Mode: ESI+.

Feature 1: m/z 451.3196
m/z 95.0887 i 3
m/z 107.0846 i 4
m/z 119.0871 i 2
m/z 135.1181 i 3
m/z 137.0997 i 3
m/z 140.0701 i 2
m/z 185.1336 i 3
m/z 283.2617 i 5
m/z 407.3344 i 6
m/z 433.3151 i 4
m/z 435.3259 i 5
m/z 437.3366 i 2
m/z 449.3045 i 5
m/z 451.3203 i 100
Ion formula probably C30H43O3+. A better scan would help confirm this. Observed at 505 s.

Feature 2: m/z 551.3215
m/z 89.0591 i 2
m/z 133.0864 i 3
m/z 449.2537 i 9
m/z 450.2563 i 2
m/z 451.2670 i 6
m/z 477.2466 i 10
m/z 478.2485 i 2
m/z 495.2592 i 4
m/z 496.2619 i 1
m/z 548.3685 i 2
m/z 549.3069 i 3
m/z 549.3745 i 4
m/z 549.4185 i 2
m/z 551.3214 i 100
Precursor loses C4H8 to 495.2592. Ion formula probably C33H44FN2O4+. A better scan would help confirm this. Observed at 507 s.
Structure candidates for C33H43FN2O4 [M+H]+, most likely first: Cc1nc2c(cc(C3CCC(C)(C)CC3)n2C)c(-c2cc(F)c3c(c2C)CCCO3)c1C(OC(C)(C)C)C(=O)O, p=27% | other, p=73%

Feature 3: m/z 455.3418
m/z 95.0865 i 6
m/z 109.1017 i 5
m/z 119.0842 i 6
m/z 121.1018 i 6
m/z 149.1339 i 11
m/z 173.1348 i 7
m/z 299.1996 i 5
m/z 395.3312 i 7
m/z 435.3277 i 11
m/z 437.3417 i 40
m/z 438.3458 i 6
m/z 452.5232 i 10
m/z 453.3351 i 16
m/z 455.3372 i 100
Small ions: 149.1339 C11H17+, 121.1018 C9H13+, 95.0865 C7H11+. Observed at 508 s.

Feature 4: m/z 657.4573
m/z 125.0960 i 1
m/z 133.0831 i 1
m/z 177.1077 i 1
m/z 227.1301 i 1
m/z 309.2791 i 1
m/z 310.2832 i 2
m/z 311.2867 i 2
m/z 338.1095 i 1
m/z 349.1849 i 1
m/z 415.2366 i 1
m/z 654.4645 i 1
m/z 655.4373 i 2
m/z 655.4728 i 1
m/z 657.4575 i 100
Composition C34H66NaO10+; not identified further. A better scan would help confirm this. Observed at 510 s.

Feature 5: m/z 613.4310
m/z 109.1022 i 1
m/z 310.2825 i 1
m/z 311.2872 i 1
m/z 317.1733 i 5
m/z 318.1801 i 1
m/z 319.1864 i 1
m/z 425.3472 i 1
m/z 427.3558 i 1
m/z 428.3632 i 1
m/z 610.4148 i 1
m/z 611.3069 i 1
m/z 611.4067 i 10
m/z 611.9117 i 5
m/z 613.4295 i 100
Ion formula probably C32H62NaO9+. This ion alone may not settle the call. Observed at 511 s.

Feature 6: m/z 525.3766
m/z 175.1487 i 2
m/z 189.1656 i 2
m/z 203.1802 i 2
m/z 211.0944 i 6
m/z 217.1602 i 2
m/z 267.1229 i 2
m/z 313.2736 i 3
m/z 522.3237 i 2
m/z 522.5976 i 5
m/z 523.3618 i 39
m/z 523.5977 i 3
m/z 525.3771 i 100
Peaks explained: 313.2736 C19H37O3+, 217.1602 C15H21O+, 203.1802 C15H23+, 189.1656 C14H21+, 175.1487 C13H19+. Likely formula C28H54O7 ([M+Na]+, ion C28H54NaO7+). Observed at 515 s.

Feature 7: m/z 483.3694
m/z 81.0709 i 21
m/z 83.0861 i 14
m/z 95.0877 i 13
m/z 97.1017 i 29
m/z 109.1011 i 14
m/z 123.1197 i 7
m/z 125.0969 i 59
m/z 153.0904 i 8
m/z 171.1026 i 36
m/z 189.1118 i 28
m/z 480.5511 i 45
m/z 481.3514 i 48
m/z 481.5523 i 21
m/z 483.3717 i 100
Small ions: 97.1017 C7H13+, 83.0861 C6H11+, 81.0709 C6H9+. Observed at 518 s.

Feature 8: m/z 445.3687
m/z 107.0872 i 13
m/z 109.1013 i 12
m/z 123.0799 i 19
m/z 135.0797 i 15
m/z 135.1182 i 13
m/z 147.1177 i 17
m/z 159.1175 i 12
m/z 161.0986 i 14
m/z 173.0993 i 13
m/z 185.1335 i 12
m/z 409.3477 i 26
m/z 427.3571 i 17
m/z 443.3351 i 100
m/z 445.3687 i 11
Precursor loses H2O to 427.3571, 2 H2O to 409.3477. Ion formula probably C29H49O3+. A better scan would help confirm this. Observed at 518 s.

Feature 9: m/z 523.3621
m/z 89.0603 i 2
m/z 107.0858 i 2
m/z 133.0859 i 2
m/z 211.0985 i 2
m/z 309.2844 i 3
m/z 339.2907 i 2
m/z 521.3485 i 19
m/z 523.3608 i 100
Ion formula probably C28H52NaO7+. A better scan would help confirm this. Observed at 518 s.

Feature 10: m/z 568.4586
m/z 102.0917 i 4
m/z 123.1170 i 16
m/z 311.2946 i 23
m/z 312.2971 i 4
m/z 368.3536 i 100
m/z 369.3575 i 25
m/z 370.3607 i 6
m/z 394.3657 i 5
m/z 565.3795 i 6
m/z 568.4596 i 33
Main product ions: 394.3657 C25H48NO2+, 368.3536 C23H46NO2+, 311.2946 C20H39O2+, 123.1170 C9H15+. Likely formula C33H61NO6 ([M+H]+, ion C33H62NO6+). Observed at 521 s.
Structure candidates for C33H61NO6 [M+H]+, most likely first: CCCCCCCCCCCCCCCCCC(=O)OCCN1C(C)(C)CC(OC(=O)CCC(=O)O)CC1(C)C (in silico), p=22% | other, p=78%

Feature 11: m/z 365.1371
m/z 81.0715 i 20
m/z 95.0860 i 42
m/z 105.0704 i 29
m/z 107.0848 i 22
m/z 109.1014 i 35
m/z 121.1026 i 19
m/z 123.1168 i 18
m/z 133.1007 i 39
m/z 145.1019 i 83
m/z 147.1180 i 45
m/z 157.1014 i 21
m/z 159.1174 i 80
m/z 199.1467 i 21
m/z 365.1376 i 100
Assigned ions: 159.1174 C12H15+, 147.1180 C11H15+, 145.1019 C11H13+, 133.1007 C10H13+, 109.1014 C8H13+, 95.0860 C7H11+. Ion formula probably C22H21O5+. Observed at 524 s.

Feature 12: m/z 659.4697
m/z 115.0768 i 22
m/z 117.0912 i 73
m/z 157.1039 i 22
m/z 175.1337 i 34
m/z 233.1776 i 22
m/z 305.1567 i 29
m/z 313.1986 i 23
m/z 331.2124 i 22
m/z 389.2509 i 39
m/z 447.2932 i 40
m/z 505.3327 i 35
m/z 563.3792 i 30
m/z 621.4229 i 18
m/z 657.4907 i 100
Small ions: 115.0768 C6H11O2+. Observed at 531 s.

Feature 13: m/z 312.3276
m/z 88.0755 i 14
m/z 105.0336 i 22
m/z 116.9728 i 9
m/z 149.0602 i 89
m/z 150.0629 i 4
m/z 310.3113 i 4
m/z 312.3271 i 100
Composition C20H42NO+; not identified further. A better scan would help confirm this. Observed at 535 s.

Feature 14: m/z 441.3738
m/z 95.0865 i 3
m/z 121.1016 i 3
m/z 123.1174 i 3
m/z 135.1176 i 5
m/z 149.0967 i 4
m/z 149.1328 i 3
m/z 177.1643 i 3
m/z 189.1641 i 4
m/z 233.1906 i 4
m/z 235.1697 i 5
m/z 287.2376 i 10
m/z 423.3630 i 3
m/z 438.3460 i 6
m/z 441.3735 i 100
Precursor loses H2O to 423.3630. Ion formula probably C30H49O2+. A better scan would help confirm this. Observed at 536 s.
Structure candidates for C30H48O2 [M+H]+, most likely first: 11-oxo-alpha-amyrin, CC1CCC2(C)CCC3(C)C(=CC(=O)C4C5(C)CCC(O)C(C)(C)C5CCC43C)C2C1C, p=11% | 11-oxo-beta-amyrin, CC1(C)CCC2(C)CCC3(C)C(=CC(=O)C4C5(C)CCC(O)C(C)(C)C5CCC43C)C2C1, p=9% | other, p=80%

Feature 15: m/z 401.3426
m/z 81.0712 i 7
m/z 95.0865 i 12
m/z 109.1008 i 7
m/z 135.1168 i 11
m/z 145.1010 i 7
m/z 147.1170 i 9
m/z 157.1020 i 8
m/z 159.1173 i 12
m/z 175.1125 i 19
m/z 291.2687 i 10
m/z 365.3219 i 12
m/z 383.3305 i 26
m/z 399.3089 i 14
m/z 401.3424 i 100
Precursor loses H2O to 383.3305, 2 H2O to 365.3219. Likely 7-Oxocholesterol, CC(C)CCCC(C)C1CCC2C3C(=O)C=C4CC(O)CCC4(C)C3CCC12C or a close isomer (C27H44O2, [M+H]+). Likely class: Steroids and steroid derivatives. A better scan would help confirm this. Observed at 536 s.
Structure candidates for C27H44O2 [M+H]+, most likely first: 7-Oxocholesterol, CC(C)CCCC(C)C1CCC2C3C(=O)C=C4CC(O)CCC4(C)C3CCC12C, p=43% | CC(C)CCCC(C)C1CCC2C3CCC45OC4C(=O)CCC5(C)C3CCC12C, p=5% | Colestolone, CC(C)CCCC(C)C1CC(=O)C2=C3CCC4CC(O)CCC4(C)C3CCC21C, p=5% | CC(C)CCCC(C)C1CCC2C3C(=O)C=C4CCCC(O)C4(C)C3CCC12C, p=5% | other, p=42%

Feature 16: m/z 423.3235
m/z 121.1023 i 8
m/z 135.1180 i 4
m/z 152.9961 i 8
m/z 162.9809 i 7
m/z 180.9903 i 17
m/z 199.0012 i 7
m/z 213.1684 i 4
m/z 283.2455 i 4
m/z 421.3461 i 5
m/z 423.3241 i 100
Composition C27H44NaO2+; not identified further. This ion alone may not settle the call. Observed at 538 s.

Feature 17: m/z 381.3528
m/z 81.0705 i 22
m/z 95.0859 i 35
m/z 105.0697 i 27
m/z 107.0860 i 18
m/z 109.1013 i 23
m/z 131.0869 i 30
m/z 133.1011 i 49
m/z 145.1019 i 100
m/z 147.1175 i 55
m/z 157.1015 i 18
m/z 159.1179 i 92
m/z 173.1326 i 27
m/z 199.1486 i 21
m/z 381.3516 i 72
Peaks explained: 159.1179 C12H15+, 145.1019 C11H13+. Likely formula C28H48O2 ([M+H-2H2O]+, ion C28H45+). Observed at 539 s.

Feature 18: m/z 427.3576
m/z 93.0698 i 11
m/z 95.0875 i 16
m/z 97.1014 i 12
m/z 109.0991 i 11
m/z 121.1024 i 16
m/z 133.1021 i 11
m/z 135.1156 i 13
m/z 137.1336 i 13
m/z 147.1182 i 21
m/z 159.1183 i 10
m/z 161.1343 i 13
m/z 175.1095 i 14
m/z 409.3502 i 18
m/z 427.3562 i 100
Precursor loses H2O to 409.3502. Main product ions: 409.3502 C29H45O+, 147.1182 C11H15+, 121.1024 C9H13+. Ion formula probably C29H47O2+. Observed at 543 s.
Structure candidates for C29H46O2 [M+H]+, most likely first: CC(C)=CC(=O)CC(C)C1CCC2C3CC=C4C(C)(C)C(O)CCC4(C)C3CCC12C, p=14% | C=C(CCC1OC1(C)C)C1CCC2(C)C1CCC1C2CCC2C(C)(C)C(=O)CCC12C, p=8% | 7-Oxostigmasterol, CCC(C=CC(C)C1CCC2C3C(=O)C=C4CC(O)CCC4(C)C3CCC12C)C(C)C, p=6% | CC(=O)C1CCC2(C)CCC3(C)C(CCC4C5(C)CCC(=O)C(C)(C)C5CCC43C)C12, p=4% | other, p=68%

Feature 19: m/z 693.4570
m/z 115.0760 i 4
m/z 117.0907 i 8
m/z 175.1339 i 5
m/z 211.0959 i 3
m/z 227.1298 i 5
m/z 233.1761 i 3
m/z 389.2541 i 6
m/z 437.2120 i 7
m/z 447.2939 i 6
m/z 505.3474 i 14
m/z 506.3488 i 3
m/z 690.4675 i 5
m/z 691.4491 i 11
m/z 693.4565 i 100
Ion formula probably C37H66NaO10+. Observed at 544 s.

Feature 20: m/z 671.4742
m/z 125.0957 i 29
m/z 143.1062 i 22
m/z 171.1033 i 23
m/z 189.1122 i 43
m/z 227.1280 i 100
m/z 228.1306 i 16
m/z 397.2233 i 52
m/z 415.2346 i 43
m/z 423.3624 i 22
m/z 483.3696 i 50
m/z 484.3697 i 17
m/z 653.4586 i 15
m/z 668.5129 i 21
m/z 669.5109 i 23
Fragments: 483.3696 C28H51O6+, 415.2346 C21H35O8+, 397.2233 C21H33O7+, 227.1280 C12H19O4+, 189.1122 C9H17O4+, 125.0957 C8H13O+. Ion formula probably C37H67O10+. Observed at 545 s.

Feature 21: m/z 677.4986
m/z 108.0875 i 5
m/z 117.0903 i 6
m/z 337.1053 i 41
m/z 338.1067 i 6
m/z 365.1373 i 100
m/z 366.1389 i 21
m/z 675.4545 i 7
Ion formula probably C37H70N2NaO7+. A better scan would help confirm this. Observed at 545 s.

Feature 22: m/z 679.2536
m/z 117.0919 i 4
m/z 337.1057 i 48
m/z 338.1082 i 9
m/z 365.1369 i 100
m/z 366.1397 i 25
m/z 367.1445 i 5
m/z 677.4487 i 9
Ranked ion formulas (unconfirmed): C33H43O15+ 0.27; C40H39O10+ 0.08. Observed at 546 s.

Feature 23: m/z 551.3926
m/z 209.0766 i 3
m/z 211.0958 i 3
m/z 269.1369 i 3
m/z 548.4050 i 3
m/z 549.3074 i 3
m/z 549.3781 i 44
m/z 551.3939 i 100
Ion formula probably C30H56NaO7+. Observed at 548 s.

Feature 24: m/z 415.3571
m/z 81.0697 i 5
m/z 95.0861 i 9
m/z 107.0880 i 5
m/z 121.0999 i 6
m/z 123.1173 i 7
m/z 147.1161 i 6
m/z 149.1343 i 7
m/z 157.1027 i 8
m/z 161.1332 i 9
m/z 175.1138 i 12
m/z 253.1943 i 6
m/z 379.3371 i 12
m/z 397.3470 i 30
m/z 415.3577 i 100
Precursor loses H2O to 397.3470, 2 H2O to 379.3371. Likely formula C28H46O2 ([M+H]+, ion C28H47O2+). A better scan would help confirm this. Observed at 550 s.
Structure candidates for C28H46O2 [M+H]+, most likely first: CC(C)C(C)CCC(C)C1CCC2C3C(C=O)=C4CC(O)CCC4(C)C3CCC12C, p=7% | 7-Ketocampesterol, CC(C)C(C)CCC(C)C1CCC2C3C(=O)C=C4CC(O)CCC4(C)C3CCC12C, p=4% | CCC(CCCC1CCC2C3C(=O)C=C4CC(O)CCC4(C)C3CCC12C)C(C)C, p=3% | CC(CCCC(C)(C)C)C1CCC2C3C(=O)C=C4CC(O)CCC4(C)C3CCC12C, p=3% | other, p=83%

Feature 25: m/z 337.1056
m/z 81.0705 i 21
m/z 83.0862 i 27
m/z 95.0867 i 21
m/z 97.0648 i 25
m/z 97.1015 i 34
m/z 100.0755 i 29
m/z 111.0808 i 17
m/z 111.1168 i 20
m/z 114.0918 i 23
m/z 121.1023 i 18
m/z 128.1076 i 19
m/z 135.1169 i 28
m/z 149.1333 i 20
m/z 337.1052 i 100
Ion formula probably C18H18NaO5+. A better scan would help confirm this. Observed at 553 s.

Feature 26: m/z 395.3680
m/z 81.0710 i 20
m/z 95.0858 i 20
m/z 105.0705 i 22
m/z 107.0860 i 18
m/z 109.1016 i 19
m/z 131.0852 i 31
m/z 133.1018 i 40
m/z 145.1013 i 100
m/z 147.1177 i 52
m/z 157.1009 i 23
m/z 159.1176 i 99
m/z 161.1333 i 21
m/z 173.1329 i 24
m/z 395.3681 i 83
Fragments: 159.1176 C12H15+, 145.1013 C11H13+. Ion formula probably C29H47+. Likely class: Steroids and steroid derivatives. Observed at 554 s.
Structure candidates, most likely first: Ikshusterol, CCC(CCC(C)C1CCC2C3C(O)C=C4CC(O)CCC4(C)C3CCC12C)C(C)C as [M+H-2H2O]+, p=19% | Stigmast-4-ene-3,6-diol, CCC(CCC(C)C1CCC2C3CC(O)C4=CC(O)CCC4(C)C3CCC12C)C(C)C as [M+H-2H2O]+, p=4% | CCC(CCC(C)C1CCC2C3C=CC4=CC=CCC4(C)C3CCC12C)C(C)C as [M+H]+, p=4% | other, p=73%

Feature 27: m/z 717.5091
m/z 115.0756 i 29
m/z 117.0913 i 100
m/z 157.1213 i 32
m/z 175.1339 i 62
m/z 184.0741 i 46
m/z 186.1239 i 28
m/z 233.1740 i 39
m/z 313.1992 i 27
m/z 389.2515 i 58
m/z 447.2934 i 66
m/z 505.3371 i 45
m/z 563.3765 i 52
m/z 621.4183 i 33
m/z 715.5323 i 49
Not annotated. Observed at 554 s.

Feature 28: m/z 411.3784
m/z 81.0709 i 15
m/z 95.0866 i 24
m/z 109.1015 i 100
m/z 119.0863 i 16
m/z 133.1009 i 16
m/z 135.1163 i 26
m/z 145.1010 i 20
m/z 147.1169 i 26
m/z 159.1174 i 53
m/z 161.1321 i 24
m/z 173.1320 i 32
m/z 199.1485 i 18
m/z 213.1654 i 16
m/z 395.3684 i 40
Likely formula C26H50O3 ([M+H]+, ion C26H51O3+). A better scan would help confirm this. Observed at 557 s.

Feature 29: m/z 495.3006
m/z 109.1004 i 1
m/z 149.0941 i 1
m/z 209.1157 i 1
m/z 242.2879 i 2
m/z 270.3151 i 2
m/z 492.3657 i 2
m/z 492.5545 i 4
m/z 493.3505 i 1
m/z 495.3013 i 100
Composition C29H45NaO3P+; not identified further. This ion alone may not settle the call. Observed at 559 s.

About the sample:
Sample origin: Homo sapiens
Mass spectrometer: maXis
Preparation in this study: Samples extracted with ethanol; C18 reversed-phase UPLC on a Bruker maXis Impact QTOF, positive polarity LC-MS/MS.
Method: C18 RP-UPLC maXis Impact positive mode
Material: oral cavity swab
Clinical group: healthy late preterm infant
Accession: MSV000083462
